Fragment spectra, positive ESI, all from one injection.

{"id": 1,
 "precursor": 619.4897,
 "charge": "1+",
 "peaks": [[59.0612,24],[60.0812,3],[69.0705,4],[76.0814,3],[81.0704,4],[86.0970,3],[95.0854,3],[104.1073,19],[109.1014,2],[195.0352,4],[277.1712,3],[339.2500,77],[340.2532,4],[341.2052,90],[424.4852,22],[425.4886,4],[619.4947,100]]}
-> Tentative composition C36H68NaO6+. This ion alone may not settle the call. Eluted at 603 s.

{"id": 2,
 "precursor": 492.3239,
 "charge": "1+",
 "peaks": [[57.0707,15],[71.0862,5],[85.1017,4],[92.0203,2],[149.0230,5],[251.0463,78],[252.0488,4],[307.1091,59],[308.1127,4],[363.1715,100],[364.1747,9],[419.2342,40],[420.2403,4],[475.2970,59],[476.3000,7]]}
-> Ion formula C28H47NO4P+; adduct and structure open. Eluted at 598 s.

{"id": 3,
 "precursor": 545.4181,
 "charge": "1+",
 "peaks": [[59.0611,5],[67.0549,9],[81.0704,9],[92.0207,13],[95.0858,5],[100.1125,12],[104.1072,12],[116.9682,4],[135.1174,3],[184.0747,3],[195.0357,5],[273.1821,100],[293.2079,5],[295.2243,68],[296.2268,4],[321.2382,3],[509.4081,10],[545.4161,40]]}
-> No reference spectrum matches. No formula scored well. Small ions: 104.1072 C5H14NO+, 100.1125 C6H14N+, 81.0704 C6H9+, 67.0549 C5H7+. Eluted at 604 s.

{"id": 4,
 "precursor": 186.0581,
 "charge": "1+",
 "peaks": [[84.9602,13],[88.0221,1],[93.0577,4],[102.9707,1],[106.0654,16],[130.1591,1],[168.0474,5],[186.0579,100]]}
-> Tentative composition C8H12NO2S+. Eluted at 602 s.
Fragment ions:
- 88.0221 = C3H6NS+ loss of C5H6O2
- 93.0577 = C6H7N+•
- 106.0654 = C7H8N+ loss of CH4O2S
- 168.0474 = C8H10NOS+ loss of H2O
- 186.0579 = C8H12NO2S+ precursor

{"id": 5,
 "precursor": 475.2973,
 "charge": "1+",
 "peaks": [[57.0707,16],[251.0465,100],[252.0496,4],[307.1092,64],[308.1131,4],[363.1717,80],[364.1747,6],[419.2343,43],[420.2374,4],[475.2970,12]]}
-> Tentatively bis(2,4-ditert-butylphenyl) hydrogen phosphate, CC(C)(C)c1ccc(OP(=O)(O)Oc2ccc(C(C)(C)C)cc2C(C)(C)C)c(C(C)(C)C)c1 (C28H43O4P, [M+H]+). Class: Organic phosphoric acids and derivatives. Eluted at 595 s.
Fragment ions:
- 57.0707 = C4H9+
- 251.0465 = C12H12O4P+
- 307.1092 = C16H20O4P+
- 363.1717 = C20H28O4P+
- 419.2343 = C24H36O4P+ loss of C4H8
- 475.2970 = C28H44O4P+ precursor
Candidates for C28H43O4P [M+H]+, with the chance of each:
- bis(2,4-ditert-butylphenyl) hydrogen phosphate, CC(C)(C)c1ccc(OP(=O)(O)Oc2ccc(C(C)(C)C)cc2C(C)(C)C)c(C(C)(C)C)c1, p=0.58
- something else, p=0.42

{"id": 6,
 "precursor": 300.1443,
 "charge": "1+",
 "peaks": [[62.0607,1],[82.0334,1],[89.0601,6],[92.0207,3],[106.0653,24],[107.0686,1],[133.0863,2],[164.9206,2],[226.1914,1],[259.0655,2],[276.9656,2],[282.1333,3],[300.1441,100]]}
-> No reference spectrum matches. Candidate ion formulas, none certain: C14H22NO6+ (48% of fragment height). If right, neutral C14H21NO6, [M+H]+. Under C14H22NO6+: main product ions: 133.0863 C6H13O3+, 106.0653 C7H8N+, 89.0601 C4H9O2+, 62.0607 C2H8NO+. Eluted at 591 s.

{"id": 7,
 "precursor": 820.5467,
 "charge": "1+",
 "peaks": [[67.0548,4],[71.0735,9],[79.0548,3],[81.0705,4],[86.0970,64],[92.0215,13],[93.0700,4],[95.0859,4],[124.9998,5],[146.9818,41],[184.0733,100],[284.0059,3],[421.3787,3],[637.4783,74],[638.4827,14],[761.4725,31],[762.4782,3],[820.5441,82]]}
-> Tentative composition C44H80NNaO9P+. Eluted at 600 s.
Fragment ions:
- 81.0705 = C6H9+
- 86.0970 = C5H12N+
- 146.9818 = C2H5NaO4P+
- 761.4725 = C41H71NaO9P+ loss of C3H9N
- 820.5441 = C44H80NNaO9P+ precursor

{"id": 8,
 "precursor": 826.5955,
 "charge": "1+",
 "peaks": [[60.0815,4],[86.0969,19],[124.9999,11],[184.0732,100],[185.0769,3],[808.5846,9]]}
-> Ion C46H85NO9P+, likely [M+H]+ of C46H84NO9P; structure open. Class: Glycerophospholipids. Eluted at 596 s.
Fragment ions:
- 60.0815 = C3H10N+
- 86.0969 = C5H12N+
- 124.9999 = C2H6O4P+
- 184.0732 = C5H15NO4P+
- 808.5846 = C46H83NO8P+ loss of H2O

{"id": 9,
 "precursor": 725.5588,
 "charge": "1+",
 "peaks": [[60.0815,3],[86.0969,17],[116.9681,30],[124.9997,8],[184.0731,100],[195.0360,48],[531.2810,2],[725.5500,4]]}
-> Likely the lipid SM 36:4;O2 (C41H77N2O6P, [M+H]+). Eluted at 602 s.
Fragment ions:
- 86.0969 = C5H12N+
- 124.9997 = C2H6O4P+
- 184.0731 = C5H15NO4P+

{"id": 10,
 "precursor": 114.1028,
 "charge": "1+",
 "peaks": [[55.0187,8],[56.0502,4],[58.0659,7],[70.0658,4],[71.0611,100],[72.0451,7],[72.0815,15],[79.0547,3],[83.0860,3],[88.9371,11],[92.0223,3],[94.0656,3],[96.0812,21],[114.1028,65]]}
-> Ion C5H12N3+, likely [M+H]+ of C5H11N3; structure open. Eluted at 594 s.
Fragment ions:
- 56.0502 = C3H6N+ loss of C2H6N2
- 58.0659 = C3H8N+ loss of C2H4N2
- 70.0658 = C4H8N+ loss of CH4N2
- 71.0611 = C3H7N2+ loss of C2H5N
- 72.0815 = C4H10N+ loss of CH2N2
- 114.1028 = C5H12N3+ precursor

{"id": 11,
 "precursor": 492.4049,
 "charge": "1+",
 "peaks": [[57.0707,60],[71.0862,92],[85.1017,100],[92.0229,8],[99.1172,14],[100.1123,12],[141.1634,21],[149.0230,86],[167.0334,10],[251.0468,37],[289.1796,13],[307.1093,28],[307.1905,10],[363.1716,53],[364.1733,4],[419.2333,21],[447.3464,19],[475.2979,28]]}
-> [M+NH4]+ of C30H50O4; a weak lead is Diundecyl phthalate, CCCCCCCCCCCOC(=O)c1ccccc1C(=O)OCCCCCCCCCCC or something close to it. Eluted at 591 s.
Fragment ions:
- 57.0707 = C4H9+
- 71.0862 = C5H11+
- 85.1017 = C6H13+
- 99.1172 = C7H15+
- 141.1634 = C10H21+
- 149.0230 = C8H5O3+
- 167.0334 = C8H7O4+
- 307.1905 = C18H27O4+

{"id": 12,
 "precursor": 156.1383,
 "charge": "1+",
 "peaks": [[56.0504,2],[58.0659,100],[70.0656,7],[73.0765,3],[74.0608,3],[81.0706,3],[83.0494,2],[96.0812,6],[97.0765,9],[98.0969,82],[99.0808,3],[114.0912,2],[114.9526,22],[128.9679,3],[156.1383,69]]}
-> Tentatively Triacetonamine, CC1(C)CC(=O)CC(C)(C)N1 (C9H17NO, [M+H]+). Eluted at 596 s.
Fragment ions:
- 58.0659 = C3H8N+ loss of C6H10O
- 70.0656 = C4H8N+ loss of C5H10O
- 96.0812 = C6H10N+ loss of C3H8O
- 98.0969 = C6H12N+ loss of C3H6O
- 156.1383 = C9H18NO+ precursor
Candidates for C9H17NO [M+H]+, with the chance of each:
- Triacetonamine, CC1(C)CC(=O)CC(C)(C)N1, p=0.66
- something else, p=0.34

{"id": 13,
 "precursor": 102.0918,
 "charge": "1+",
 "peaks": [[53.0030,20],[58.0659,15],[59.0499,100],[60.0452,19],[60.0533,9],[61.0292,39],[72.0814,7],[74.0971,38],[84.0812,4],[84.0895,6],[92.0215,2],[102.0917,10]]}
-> Tentative composition C5H12NO+. Eluted at 601 s.
Fragment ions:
- 58.0659 = C3H8N+ loss of C2H4O
- 59.0499 = C3H7O+ loss of C2H5N
- 60.0452 = C2H6NO+ loss of C3H6
- 72.0814 = C4H10N+ loss of CH2O
- 74.0971 = C4H12N+ loss of CO
- 84.0812 = C5H10N+ loss of H2O
- 102.0917 = C5H12NO+ precursor

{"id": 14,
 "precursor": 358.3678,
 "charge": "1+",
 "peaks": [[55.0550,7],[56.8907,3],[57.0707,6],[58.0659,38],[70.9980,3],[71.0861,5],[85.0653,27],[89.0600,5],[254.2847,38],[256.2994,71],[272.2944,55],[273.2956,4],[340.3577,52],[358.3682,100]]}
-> Ion formula C22H48NO2+; adduct and structure open. Eluted at 592 s.
Fragment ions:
- 55.0550 = C4H7+
- 57.0707 = C4H9+
- 58.0659 = C3H8N+
- 71.0861 = C5H11+
- 85.0653 = C5H9O+
- 254.2847 = C17H36N+
- 340.3577 = C22H46NO+ loss of H2O
- 358.3682 = C22H48NO2+ precursor

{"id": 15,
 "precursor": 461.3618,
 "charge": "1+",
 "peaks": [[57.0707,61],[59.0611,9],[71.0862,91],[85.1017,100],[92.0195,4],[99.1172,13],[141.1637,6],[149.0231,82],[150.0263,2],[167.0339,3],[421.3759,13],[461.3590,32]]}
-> [M+H]+ of C29H48O4; a weak lead is CC(C)CCCCCCCCOC(=O)c1ccccc1C(=O)OCCCCCCCC(C)C or something close to it. Class: Benzene and substituted derivatives. Eluted at 602 s.
Fragment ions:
- 57.0707 = C4H9+
- 71.0862 = C5H11+
- 85.1017 = C6H13+
- 99.1172 = C7H15+
- 141.1637 = C10H21+
- 149.0231 = C8H5O3+
- 461.3590 = C29H49O4+ precursor
Candidates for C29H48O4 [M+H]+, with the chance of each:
- CC(C)CCCCCCCCOC(=O)c1ccccc1C(=O)OCCCCCCCC(C)C, p=0.16
- 1-O-decyl 2-O-undecyl benzene-1,2-dicarboxylate, CCCCCCCCCCCOC(=O)c1ccccc1C(=O)OCCCCCCCCCC, p=0.08
- CC(C)CCCCCCCCCCOC(=O)c1ccccc1C(=O)OCCCCCC(C)C, p=0.05
- 1-O-decyl 2-O-(9-methyldecyl) benzene-1,2-dicarboxylate, CCCCCCCCCCOC(=O)c1ccccc1C(=O)OCCCCCCCCC(C)C, p=0.04
- 2-O-(8-methylnonyl) 1-O-undecyl benzene-1,2-dicarboxylate, CCCCCCCCCCCOC(=O)c1ccccc1C(=O)OCCCCCCCC(C)C, p=0.03
- something else, p=0.64

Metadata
Species: Homo sapiens
Mass spectrometer: Q-Exactive MS
Study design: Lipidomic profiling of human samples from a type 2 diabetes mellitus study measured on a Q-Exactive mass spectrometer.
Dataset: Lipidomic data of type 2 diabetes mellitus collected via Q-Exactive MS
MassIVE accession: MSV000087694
